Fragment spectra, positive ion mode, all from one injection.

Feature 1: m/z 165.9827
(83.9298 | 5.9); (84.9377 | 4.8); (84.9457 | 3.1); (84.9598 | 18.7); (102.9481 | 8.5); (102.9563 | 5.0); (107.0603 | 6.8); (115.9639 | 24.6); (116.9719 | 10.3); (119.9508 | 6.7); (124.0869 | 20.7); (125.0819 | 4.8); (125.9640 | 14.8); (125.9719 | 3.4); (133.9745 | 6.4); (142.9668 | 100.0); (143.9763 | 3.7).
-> Likely inorganic or metal-containing ion. (p = 0.80). Retention 8.2 min.

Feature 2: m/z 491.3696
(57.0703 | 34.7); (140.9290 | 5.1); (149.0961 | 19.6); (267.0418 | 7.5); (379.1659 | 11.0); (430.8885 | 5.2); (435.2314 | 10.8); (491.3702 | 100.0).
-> Low-mass fragments fit 149.0961 C10H13O+, 57.0703 C4H9+. Retention 8.2 min.

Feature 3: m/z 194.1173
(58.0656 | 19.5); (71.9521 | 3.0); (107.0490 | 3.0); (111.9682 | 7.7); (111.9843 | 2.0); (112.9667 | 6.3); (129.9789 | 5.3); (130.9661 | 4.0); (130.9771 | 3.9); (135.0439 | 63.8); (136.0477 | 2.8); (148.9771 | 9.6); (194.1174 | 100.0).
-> [M]+ of C11H16NO2; best candidate, uncertain: (4-carboxyphenyl)methyl-trimethylazanium, C[N+](C)(C)Cc1ccc(C(=O)O)cc1. (p = 0.53). Retention 8.3 min.
Possible structures for C11H16NO2 [M]+ (probability): 53% (4-carboxyphenyl)methyl-trimethylazanium, C[N+](C)(C)Cc1ccc(C(=O)O)cc1 | 47% not listed
Peak formulas, by exact mass: m/z 194.1174 C11H16NO2+ precursor | m/z 135.0439 C8H7O2+ (C3H9N lost) | m/z 107.0490 C7H7O+ (C4H9NO lost) | m/z 58.0656 C3H8N+ (C8H8O2 lost)

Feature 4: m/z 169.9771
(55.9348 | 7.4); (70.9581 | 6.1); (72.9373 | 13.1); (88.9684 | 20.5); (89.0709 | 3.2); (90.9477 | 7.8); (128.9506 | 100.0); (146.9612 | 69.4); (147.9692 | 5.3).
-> Likely inorganic or metal-containing ion. (p = 0.80). Retention 8.3 min.

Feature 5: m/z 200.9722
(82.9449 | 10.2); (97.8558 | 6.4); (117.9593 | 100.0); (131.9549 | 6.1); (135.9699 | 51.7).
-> Likely inorganic or metal-containing ion. This scan alone may not settle the call. (p = 0.78). Retention 8.3 min.

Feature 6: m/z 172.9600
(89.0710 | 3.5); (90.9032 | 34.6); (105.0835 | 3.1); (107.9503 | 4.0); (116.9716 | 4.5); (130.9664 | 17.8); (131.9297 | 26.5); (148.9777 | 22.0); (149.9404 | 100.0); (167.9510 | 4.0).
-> Likely inorganic or metal-containing ion. (p = 0.80). Retention 8.3 min.

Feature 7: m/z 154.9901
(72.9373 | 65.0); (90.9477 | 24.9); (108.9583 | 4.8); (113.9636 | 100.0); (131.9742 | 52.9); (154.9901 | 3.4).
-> Likely inorganic or metal-containing ion. (p = 0.80). Retention 8.4 min.

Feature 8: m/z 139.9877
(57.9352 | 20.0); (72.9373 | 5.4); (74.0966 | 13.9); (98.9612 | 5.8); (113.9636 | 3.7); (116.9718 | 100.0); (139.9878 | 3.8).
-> Likely inorganic or metal-containing ion. This scan alone may not settle the call. (p = 0.78). Retention 8.4 min.

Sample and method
Organism or sample type: Homo sapiens
Acquired on: Q Exactive
Extract: methanol-water (4:1)
Material: blood plasma
Time: Visit2
Clinical group: sleep deprivation
Method: C18 positive mode Q Exactive
Sampling clock time: 11:15
Dataset: ONR Primary - Human-Plasma
